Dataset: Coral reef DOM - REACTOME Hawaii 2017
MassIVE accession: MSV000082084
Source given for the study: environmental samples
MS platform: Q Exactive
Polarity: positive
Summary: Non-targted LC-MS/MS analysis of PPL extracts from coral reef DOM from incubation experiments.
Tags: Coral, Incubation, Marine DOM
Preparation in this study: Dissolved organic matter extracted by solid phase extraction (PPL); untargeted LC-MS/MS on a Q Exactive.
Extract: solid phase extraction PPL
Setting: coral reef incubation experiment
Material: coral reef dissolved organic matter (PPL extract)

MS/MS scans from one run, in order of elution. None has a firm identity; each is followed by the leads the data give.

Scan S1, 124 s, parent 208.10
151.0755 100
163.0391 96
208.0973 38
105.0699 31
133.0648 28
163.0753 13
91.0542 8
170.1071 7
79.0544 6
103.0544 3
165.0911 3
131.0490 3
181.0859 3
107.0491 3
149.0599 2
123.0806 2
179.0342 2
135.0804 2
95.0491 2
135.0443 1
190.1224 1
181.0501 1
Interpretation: No annotation.

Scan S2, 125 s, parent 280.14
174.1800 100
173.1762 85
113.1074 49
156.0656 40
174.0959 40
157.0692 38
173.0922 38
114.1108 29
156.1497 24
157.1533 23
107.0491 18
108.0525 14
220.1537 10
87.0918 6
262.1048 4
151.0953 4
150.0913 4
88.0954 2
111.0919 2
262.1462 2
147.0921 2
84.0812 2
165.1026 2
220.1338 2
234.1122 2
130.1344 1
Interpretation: Low-mass fragments fit 173.0922 C7H13N2O3+, 113.1074 C6H13N2+, 87.0918 C4H11N2+.

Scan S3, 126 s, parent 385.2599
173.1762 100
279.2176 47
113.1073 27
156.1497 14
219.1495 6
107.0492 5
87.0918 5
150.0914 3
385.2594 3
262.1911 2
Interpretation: Low-mass fragments fit 173.1762 C8H21N4+, 113.1073 C6H13N2+, 87.0918 C4H11N2+.

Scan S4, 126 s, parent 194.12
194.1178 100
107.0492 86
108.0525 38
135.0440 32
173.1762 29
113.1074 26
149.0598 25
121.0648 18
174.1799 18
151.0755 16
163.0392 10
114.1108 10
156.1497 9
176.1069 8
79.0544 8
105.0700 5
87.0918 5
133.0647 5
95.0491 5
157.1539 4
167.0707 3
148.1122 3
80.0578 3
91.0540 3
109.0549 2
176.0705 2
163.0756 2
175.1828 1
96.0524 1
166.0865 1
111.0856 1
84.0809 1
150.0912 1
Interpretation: Not annotated.

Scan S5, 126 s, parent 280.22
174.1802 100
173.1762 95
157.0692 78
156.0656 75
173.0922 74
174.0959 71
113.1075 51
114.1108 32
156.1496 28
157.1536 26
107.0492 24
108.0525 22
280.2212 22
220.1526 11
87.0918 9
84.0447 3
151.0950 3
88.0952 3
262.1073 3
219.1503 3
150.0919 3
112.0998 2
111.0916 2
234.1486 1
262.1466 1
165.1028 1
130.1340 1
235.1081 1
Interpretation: No confident match or formula.

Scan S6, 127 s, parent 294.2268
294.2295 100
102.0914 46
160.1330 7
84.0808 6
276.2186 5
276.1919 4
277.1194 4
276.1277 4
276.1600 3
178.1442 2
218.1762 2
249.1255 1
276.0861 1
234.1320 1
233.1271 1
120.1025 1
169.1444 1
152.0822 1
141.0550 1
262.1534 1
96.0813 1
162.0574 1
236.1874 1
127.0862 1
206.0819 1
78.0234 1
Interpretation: Low-mass fragments fit 84.0808 C5H10N+.

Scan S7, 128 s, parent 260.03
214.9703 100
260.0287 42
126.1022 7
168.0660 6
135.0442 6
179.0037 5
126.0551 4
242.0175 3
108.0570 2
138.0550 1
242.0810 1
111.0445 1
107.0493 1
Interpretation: Reads as inorganic or metal-containing ion. A better scan would help confirm this. (p = 0.78)

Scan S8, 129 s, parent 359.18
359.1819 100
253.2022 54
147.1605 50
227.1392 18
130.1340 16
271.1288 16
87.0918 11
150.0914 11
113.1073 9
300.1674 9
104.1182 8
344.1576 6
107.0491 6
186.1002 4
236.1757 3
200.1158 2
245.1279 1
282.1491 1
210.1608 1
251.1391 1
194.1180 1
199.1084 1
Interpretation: Low-mass fragments fit 147.1605 C6H19N4+, 130.1340 C6H16N3+, 113.1073 C6H13N2+, 104.1182 C4H14N3+, 87.0918 C4H11N2+.

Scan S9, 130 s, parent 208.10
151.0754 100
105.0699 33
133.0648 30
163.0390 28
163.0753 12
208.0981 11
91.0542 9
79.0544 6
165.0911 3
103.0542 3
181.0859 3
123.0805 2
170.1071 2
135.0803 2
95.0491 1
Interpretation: Unknown.

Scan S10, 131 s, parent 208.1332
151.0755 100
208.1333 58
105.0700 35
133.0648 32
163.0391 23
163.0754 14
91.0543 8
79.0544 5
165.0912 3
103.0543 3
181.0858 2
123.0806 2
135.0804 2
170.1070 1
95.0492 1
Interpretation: Low-mass fragments fit 105.0700 C8H9+, 91.0543 C7H7+, 79.0544 C6H7+.

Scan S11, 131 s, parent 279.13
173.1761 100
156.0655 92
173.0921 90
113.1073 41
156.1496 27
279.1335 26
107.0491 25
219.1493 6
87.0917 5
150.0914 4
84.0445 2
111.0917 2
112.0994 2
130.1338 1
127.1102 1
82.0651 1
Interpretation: Low-mass fragments fit 173.0921 C7H13N2O3+, 113.1073 C6H13N2+, 87.0917 C4H11N2+.

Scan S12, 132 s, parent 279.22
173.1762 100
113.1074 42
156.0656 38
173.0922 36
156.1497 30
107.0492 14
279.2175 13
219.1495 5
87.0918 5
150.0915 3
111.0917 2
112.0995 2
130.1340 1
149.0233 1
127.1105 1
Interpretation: Low-mass fragments fit 173.1762 C8H21N4+, 87.0918 C4H11N2+.

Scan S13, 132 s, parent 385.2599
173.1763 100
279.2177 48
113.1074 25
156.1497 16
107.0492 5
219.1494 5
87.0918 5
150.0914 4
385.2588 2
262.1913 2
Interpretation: Low-mass fragments fit 173.1763 C8H21N4+, 113.1074 C6H13N2+.

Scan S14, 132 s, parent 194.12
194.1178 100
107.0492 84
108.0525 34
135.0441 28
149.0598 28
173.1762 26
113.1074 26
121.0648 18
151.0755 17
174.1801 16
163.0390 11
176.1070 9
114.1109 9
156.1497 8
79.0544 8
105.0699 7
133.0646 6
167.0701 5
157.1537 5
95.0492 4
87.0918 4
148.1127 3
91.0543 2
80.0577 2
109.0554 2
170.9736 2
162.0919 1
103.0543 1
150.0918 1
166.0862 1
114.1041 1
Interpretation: Unassigned.

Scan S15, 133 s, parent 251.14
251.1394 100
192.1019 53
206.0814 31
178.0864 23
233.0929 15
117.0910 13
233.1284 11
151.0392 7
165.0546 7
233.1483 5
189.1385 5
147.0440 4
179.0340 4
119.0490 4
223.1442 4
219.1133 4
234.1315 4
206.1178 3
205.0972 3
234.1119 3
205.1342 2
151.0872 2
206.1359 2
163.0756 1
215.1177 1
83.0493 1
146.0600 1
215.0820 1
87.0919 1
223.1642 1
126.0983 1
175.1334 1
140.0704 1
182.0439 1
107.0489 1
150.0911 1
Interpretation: Not annotated.

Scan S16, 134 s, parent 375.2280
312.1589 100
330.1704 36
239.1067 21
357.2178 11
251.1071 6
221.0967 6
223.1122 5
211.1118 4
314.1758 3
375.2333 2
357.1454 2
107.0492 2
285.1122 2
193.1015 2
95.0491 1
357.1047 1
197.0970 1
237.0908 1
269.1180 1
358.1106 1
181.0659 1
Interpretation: No annotation.
